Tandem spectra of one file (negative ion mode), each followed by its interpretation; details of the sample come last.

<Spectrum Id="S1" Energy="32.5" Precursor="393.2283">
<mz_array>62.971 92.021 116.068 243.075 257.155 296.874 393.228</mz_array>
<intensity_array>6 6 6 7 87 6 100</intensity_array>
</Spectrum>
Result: Ion formula probably C22H33O6-. Retention 103 s.

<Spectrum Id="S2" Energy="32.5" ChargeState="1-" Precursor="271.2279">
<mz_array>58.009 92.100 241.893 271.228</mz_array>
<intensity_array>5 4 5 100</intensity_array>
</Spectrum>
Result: Ion formula probably C16H31O3-. Retention 105 s.

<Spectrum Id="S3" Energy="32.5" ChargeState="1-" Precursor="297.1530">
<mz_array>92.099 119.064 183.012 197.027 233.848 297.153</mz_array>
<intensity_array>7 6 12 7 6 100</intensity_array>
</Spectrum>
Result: Ion formula probably C16H25O3S-. A better scan would help confirm this. Retention 108 s.

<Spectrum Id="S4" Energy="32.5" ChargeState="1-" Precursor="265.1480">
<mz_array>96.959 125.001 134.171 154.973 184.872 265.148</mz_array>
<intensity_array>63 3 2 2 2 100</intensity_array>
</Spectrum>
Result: Ion formula probably C12H25O4S-. Retention 109 s.

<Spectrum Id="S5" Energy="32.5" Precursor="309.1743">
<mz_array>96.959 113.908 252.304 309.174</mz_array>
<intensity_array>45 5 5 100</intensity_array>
<assignment>"HO4S-" "" "" "precursor"</assignment>
</Spectrum>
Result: Likely formula C14H30O5S ([M-H]-, ion C14H29O5S-). A better scan would help confirm this. Retention 118 s.

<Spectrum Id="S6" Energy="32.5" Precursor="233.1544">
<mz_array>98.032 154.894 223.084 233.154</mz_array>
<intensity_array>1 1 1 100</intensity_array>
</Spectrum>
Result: Ion formula probably C15H21O2-. A better scan would help confirm this. Retention 118 s.

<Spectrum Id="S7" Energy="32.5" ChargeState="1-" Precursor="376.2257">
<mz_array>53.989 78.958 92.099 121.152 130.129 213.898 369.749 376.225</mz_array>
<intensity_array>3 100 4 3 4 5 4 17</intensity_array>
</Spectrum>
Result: Ion formula probably C18H35NO5P-. A better scan would help confirm this. Much of the strong signal is not assigned to this ion. Retention 120 s.

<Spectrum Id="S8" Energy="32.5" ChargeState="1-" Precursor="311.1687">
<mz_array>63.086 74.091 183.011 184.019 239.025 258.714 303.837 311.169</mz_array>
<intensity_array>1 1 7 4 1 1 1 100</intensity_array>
<assignment>"" "" "C8H7O3S-" "C8H8O3S-•" "" "" "" "precursor"</assignment>
</Spectrum>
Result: Ion formula probably C17H27O3S-. Retention 123 s.
Structure candidates for C17H28O3S [M-H]-, most likely first: 4-undecan-3-ylbenzenesulfonic acid, CCCCCCCCC(CC)c1ccc(S(=O)(=O)O)cc1 (0.15); 4-undecylbenzenesulfonic acid, CCCCCCCCCCCc1ccc(S(=O)(=O)O)cc1 (0.05); 4-undecan-2-ylbenzenesulfonic acid, CCCCCCCCCC(C)c1ccc(S(=O)(=O)O)cc1 (0.04); other (0.76)

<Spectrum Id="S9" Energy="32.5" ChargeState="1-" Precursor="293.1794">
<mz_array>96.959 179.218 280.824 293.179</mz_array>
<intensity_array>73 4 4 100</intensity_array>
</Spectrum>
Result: Ion formula probably C14H29O4S-. Retention 127 s.

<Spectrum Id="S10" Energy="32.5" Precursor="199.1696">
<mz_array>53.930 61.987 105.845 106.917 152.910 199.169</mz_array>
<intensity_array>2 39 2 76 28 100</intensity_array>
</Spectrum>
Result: Ion formula probably C12H23O2-. Much of the strong signal is not assigned to this ion. Retention 128 s.

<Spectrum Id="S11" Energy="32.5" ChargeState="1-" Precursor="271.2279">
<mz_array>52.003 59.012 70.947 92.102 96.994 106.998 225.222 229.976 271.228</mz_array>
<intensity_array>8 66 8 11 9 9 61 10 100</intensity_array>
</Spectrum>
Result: Ion formula probably C16H31O3-. Retention 129 s.

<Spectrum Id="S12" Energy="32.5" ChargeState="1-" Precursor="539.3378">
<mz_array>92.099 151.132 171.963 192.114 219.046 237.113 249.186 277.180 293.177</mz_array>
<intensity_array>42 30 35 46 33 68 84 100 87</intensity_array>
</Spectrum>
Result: Ion formula probably C33H47O6-. This ion alone may not settle the call. Retention 130 s.

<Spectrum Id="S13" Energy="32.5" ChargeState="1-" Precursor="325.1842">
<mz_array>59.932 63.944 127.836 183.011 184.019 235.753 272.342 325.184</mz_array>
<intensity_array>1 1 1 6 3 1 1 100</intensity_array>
<assignment>"" "" "" "C8H7O3S-" "C8H8O3S-•" "" "" "precursor"</assignment>
</Spectrum>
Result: Tentatively Dodecylbenzenesulfonic acid, CCCCCCCCCCCCc1ccc(S(=O)(=O)O)cc1 or a related isomer (C18H30O3S, [M-H]-). Likely class: Benzene and substituted derivatives. Retention 131 s.
Structure candidates for C18H30O3S [M-H]-, most likely first: Dodecylbenzenesulfonic acid, CCCCCCCCCCCCc1ccc(S(=O)(=O)O)cc1 (0.55); 4-dodecan-3-ylbenzenesulfonic acid, CCCCCCCCCC(CC)c1ccc(S(=O)(=O)O)cc1 (0.07); other (0.38)

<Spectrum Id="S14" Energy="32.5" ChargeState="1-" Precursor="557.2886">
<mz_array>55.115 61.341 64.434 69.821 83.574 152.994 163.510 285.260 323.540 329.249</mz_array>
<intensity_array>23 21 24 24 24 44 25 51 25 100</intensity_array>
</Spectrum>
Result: Composition C28H46O9P-; not identified further. Retention 132 s.

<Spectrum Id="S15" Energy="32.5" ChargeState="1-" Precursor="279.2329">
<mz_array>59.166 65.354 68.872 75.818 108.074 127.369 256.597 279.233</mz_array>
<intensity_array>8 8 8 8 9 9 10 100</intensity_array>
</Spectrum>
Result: Composition C18H31O2-; not identified further. This ion alone may not settle the call. Retention 133 s.

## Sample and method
Organism: Homo sapiens
Mass spectrometer: Thermo Q Exactive Orbitrap
Preparation in this study: 10 million reticulocytes extracted in cold MeOH:MeCN:H2O (5:3:2); UHPLC-MS on Thermo Q Exactive, positive and negative polarity, metabolomics and lipidomics; LipidSearch for lipids.
Material: cultured CD34+-derived reticulocytes
Method: lipidomics, negative mode
Extract: MeOH:MeCN:H2O (5:3:2)
Data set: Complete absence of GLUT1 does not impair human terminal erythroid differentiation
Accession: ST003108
